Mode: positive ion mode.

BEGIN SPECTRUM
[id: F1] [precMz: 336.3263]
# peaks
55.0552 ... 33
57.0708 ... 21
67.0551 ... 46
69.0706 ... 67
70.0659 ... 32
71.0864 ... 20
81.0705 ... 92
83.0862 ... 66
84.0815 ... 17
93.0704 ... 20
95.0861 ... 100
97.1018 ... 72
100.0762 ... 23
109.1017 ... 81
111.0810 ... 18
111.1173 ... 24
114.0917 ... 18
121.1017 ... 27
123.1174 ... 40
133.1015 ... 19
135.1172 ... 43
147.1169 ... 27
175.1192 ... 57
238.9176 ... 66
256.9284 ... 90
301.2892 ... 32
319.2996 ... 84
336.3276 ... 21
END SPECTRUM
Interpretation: A weak lead: FA 22:2 amide, C22H41NO, [M+H]+. Eluted at 11.3 min. CE 35.

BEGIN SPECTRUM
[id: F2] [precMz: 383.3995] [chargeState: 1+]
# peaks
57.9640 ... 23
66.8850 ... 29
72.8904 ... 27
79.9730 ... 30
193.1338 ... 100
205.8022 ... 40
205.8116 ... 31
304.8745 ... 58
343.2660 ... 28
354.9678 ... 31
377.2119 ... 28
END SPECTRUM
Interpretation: Ion formula probably C24H51N2O+. Another ion of the same compound would help confirm this. Much of the strong signal is not assigned to this ion. Eluted at 11.4 min. CE 35.

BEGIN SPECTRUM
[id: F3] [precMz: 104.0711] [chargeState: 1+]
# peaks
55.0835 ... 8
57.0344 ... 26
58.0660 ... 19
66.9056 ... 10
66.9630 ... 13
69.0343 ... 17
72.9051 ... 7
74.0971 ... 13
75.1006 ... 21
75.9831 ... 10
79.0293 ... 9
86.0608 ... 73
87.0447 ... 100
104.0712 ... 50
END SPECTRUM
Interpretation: Ion C4H10NO2+, likely [M+H]+ of C4H9NO2; structure open. Eluted at 11.3 min. CE 35.
Ranked candidates for C4H9NO2 [M+H]+: gamma-Aminobutyric acid, NCCCC(=O)O 0.38 | none of these 0.62

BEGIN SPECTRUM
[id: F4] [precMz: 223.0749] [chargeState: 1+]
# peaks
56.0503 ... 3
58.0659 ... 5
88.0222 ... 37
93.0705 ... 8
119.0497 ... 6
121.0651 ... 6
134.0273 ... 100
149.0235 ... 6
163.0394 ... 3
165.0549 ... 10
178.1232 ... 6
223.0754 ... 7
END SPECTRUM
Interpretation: Likely Cystathionine, NC(CCSCC(N)C(=O)O)C(=O)O (C7H14N2O4S, [M+H]+). Class: Carboxylic acids and derivatives. Eluted at 11.3 min. CE 35.
Ranked candidates for C7H14N2O4S [M+H]+: Cystathionine, NC(CCSCC(N)C(=O)O)C(=O)O 0.81 | none of these 0.19

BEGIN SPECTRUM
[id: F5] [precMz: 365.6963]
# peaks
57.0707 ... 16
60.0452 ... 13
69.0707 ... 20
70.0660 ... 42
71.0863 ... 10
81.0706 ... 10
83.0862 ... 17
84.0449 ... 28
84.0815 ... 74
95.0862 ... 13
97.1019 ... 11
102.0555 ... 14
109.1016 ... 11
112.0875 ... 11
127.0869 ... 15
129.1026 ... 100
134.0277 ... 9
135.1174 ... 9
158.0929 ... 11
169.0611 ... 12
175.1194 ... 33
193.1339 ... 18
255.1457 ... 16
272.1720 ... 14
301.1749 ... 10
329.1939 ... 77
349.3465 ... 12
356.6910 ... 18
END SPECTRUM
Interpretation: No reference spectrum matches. No confident formula. Fragments with one fitting formula: 129.1026 C6H13N2O+, 84.0815 C5H10N+, 84.0449 C4H6NO+, 83.0862 C6H11+, 70.0660 C4H8N+. The spectrum may be mixed. Eluted at 11.4 min. CE 35.

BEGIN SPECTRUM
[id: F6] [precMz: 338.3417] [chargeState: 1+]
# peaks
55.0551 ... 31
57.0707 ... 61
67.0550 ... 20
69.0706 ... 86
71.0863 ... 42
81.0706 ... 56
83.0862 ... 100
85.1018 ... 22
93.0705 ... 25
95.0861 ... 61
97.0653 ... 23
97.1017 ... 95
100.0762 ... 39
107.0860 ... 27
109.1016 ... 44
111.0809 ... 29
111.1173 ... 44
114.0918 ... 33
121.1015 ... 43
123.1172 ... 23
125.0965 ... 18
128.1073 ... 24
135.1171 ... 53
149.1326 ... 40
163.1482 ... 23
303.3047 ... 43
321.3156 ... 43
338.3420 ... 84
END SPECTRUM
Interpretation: Ion C22H44NO+, likely [M+H]+ of C22H43NO; structure open. Class: Fatty Acyls. Eluted at 11.4 min. CE 35.

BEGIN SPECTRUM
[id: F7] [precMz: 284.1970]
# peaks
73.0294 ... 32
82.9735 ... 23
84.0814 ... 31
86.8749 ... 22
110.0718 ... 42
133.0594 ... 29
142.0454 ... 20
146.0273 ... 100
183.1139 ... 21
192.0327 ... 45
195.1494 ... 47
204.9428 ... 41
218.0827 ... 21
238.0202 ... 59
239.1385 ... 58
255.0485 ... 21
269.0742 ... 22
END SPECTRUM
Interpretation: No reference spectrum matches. No confident formula. Fragments with one fitting formula: 110.0718 C5H8N3+, 84.0814 C5H10N+. Eluted at 11.3 min. CE 35.

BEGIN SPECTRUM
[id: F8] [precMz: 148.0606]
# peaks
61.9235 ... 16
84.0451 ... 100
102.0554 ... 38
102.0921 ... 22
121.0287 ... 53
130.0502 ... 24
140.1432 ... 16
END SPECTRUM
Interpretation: Likely glutamic acid, NC(CCC(=O)O)C(=O)O (C5H9NO4, [M+H]+). Class: Carboxylic acids and derivatives. Eluted at 11.4 min. CE 35.
Ranked candidates for C5H9NO4 [M+H]+: glutamic acid, NC(CCC(=O)O)C(=O)O 0.88 | none of these 0.12

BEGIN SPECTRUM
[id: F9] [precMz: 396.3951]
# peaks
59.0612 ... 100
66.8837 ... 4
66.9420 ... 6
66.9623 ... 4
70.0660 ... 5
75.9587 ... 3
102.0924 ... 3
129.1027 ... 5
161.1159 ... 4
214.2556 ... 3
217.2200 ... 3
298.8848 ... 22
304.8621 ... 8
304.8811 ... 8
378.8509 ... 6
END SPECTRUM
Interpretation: Ion formula probably C24H50N3O+. Another ion of the same compound would help confirm this. Eluted at 11.4 min. CE 35.

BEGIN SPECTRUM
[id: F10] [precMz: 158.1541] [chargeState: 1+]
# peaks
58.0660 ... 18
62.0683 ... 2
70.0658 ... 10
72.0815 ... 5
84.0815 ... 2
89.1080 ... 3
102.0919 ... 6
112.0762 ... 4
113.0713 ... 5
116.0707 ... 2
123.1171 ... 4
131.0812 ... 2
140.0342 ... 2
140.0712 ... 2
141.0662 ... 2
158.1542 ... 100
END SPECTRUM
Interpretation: Likely 2,2,6,6-Tetramethyl-4-piperidinol, CC1(C)CC(O)CC(C)(C)N1 (C9H19NO, [M+H]+). Eluted at 11.4 min. CE 35.
Ranked candidates for C9H19NO [M+H]+: 2,2,6,6-Tetramethyl-4-piperidinol, CC1(C)CC(O)CC(C)(C)N1 0.71 | none of these 0.29

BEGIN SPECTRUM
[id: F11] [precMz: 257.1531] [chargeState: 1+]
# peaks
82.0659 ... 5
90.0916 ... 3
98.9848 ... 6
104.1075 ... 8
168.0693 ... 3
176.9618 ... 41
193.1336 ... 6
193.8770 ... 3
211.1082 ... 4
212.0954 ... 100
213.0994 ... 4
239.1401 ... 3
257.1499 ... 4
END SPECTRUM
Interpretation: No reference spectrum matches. No confident formula. Precursor loses C2H7N to 212.0954. Fragments with one fitting formula: 104.1075 C5H14NO+. Eluted at 11.4 min. CE 35.

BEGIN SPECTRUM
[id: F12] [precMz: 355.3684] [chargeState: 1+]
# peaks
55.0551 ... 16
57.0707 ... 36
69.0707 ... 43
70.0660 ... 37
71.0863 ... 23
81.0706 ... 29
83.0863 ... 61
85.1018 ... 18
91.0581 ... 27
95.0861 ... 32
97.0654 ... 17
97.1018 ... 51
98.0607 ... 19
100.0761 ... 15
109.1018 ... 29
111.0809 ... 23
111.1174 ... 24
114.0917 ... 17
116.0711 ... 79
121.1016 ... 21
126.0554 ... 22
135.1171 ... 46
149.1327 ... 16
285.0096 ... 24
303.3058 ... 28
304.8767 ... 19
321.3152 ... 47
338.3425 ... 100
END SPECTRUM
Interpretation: A weak lead: FA 22:1 amide, C22H43NO, [M+NH4]+. Eluted at 11.3 min. CE 35.

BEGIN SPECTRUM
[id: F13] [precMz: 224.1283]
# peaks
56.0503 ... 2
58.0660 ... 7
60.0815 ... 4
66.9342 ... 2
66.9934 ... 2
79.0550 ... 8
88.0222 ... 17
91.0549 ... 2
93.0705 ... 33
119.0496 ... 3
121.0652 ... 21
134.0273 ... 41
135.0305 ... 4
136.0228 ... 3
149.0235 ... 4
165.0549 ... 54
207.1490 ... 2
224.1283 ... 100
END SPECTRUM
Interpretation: Ion formula probably C12H18NO3+. Eluted at 11.4 min. CE 35.

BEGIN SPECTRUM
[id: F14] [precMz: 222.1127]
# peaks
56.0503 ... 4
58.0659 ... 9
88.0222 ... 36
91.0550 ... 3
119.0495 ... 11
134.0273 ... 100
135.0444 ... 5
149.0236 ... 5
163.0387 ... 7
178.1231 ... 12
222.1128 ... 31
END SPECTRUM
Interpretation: The ion is C12H16NO3+. Another ion of the same compound would help confirm this. Much of the strong signal is not assigned to this ion. Eluted at 11.3 min. CE 35.

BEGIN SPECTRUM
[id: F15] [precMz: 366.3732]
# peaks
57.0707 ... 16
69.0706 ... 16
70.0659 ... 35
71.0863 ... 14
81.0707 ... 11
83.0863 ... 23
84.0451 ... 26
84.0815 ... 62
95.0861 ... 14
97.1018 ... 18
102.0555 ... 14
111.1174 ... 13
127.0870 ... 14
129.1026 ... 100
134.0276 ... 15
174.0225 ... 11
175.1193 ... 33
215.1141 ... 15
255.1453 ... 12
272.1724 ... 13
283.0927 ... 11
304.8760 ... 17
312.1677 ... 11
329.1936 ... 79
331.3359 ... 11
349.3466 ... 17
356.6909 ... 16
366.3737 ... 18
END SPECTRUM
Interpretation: Ion formula probably C24H48NO+. A better scan would help confirm this. Much of the strong signal is not assigned to this ion. The spectrum may be mixed. Eluted at 11.4 min. CE 35.

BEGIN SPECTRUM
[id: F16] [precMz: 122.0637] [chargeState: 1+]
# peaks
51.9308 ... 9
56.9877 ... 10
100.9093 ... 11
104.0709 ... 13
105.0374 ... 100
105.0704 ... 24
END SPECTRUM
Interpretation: Ion formula probably C4H12NOS+. A better scan would help confirm this. Eluted at 11.4 min. CE 35.

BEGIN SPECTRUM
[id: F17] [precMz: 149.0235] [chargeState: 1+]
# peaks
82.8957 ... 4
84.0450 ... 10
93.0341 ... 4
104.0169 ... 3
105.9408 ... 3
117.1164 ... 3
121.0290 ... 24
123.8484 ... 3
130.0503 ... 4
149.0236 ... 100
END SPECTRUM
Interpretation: The ion is C8H5O3+. Eluted at 11.3 min. CE 35.

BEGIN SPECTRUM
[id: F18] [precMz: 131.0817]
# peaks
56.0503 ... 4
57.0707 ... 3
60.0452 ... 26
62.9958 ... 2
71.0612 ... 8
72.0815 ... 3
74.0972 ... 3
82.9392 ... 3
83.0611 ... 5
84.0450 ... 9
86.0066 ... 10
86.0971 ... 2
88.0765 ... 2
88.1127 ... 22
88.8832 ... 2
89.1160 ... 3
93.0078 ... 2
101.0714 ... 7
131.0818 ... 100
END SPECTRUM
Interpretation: Ion formula probably C5H11N2O2+. Possibly formed in the source. Eluted at 11.4 min. CE 35.

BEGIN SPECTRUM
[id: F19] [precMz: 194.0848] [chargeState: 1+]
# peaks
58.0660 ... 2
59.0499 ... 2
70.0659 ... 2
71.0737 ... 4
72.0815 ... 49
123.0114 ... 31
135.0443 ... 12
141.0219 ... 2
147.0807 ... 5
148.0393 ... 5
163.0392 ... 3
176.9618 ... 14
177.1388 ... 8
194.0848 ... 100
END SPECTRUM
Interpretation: Ion formula probably C7H16NO3S+. Eluted at 11.3 min. CE 35.

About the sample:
Source: Bacteroides thetaiotaomicron
Acquired on: Thermo Q-Exactive HF
Material: microbial cells
Treatment: 13C-labelled inulin tracer
Method: HILIC-HRMS
Time: 24 h
Strain: ATCC 29148
Sample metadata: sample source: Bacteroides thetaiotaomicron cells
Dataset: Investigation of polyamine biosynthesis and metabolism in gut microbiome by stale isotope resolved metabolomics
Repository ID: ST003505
